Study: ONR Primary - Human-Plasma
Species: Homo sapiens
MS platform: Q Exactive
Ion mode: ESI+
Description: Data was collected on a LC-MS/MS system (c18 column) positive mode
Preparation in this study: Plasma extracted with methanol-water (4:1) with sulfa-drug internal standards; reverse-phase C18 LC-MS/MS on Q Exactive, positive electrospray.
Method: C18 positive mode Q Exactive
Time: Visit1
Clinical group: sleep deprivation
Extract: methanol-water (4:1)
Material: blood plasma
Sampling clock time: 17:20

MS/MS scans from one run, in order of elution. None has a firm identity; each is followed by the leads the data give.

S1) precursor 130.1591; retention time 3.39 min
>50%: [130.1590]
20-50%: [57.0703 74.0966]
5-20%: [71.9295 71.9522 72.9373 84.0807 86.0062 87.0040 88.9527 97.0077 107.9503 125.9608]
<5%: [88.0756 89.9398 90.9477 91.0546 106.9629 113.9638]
Composition C8H20N+; not identified further.

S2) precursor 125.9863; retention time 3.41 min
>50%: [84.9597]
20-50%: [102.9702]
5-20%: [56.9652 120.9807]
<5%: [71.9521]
Reads as calcium adduct ion (CaC3H4NO2+). (p = 0.65)

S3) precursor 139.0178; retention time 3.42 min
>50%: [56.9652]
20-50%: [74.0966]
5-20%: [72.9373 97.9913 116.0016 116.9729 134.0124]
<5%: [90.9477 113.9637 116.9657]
Likely inorganic or metal-containing ion. (p = 0.80)

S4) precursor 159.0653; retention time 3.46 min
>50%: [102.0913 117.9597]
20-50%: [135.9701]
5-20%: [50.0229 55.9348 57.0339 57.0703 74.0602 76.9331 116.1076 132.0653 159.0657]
Ion formula probably C7H11O4+. This scan alone may not settle the call.

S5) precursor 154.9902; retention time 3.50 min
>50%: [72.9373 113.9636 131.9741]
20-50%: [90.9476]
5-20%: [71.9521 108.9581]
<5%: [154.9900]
Likely inorganic or metal-containing ion. (p = 0.80)

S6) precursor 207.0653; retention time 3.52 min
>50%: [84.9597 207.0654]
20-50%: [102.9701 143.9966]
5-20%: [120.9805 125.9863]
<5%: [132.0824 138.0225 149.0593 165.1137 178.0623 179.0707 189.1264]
Reads as calcium adduct ion (CaC5H15N2O4+). (p = 0.91)

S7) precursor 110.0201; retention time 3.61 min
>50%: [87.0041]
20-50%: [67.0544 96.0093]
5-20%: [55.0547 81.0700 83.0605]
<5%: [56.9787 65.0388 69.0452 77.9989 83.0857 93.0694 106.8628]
Reads as magnesium adduct ion (MgC2H4N3O+). This scan alone may not settle the call. (p = 0.90)

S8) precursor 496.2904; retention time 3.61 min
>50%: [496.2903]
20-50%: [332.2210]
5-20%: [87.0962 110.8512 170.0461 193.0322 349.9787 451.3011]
Ion formula probably C26H42NO8+.

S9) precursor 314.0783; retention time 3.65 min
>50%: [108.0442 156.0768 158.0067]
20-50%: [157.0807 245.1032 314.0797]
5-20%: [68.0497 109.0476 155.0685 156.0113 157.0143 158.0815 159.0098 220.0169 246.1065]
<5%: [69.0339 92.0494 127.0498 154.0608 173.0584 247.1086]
By mass alone: 158.0815 C7H12NO3+, 156.0768 C6H10N3O2+, 108.0442 C6H6NO+, 68.0497 C4H6N+. No confident formula. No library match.

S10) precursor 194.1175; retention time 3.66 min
>50%: [135.0439 [C8H7O2+ loss of C3H9N] 194.1172 [C11H16NO2+ precursor]]
20-50%: [58.0655 [C3H8N+]]
5-20%: [71.9521 130.9890]
<5%: [107.0488 [C7H7O+ loss of C4H9NO] 111.9681 112.9783 129.9783 136.0470]
C11H16NO2+; most likely C11H16NO2 as [M]+. No structure assigned. (p = 0.81).
Structure candidates for C11H16NO2 [M]+, most likely first: (4-carboxyphenyl)methyl-trimethylazanium, C[N+](C)(C)Cc1ccc(C(=O)O)cc1: 0.48; (3-carboxyphenyl)methyl-trimethylazanium, C[N+](C)(C)Cc1cccc(C(=O)O)c1: 0.03; not listed: 0.49

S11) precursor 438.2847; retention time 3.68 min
>50%: [438.2845 [C24H40NO6+ precursor]]
20-50%: [274.2170 [C18H28NO+]]
<5%: [79.0889 275.2220]
Ion formula probably C24H40NO6+. This scan alone may not settle the call. (p = 0.82)

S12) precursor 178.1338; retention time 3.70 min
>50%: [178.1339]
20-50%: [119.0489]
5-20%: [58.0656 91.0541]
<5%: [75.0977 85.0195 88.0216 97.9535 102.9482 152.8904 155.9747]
Ion formula probably C10H16N3+. This spectrum alone may not be enough to confirm it.

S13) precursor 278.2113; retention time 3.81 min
>50%: [278.2107 [C17H28NO2+ precursor]]
20-50%: [80.9479 260.2009 [C17H26NO+ loss of H2O]]
<5%: [53.0131 54.0343 [C3H4N+] 244.0282]
C17H28NO2+; most likely C17H27NO2 as [M+H]+. No structure assigned. (p = 0.73).
Structure candidates for C17H27NO2 [M+H]+, most likely first: CC1CC(O)C23CC4CN(C)CCC4C2C(=O)CC3C1: 0.10; CC1CC2CC(=O)C3CCCN4CCCCC23C4(O)C1: 0.05; not listed: 0.85

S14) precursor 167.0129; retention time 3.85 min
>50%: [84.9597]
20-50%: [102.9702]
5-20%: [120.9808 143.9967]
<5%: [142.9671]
Likely inorganic or metal-containing ion. (p = 0.80)

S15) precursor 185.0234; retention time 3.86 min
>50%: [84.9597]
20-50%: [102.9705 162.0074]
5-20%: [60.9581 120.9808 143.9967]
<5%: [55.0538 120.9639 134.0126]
Reads as calcium adduct ion (CaC5H9N2O3+). (p = 0.93)
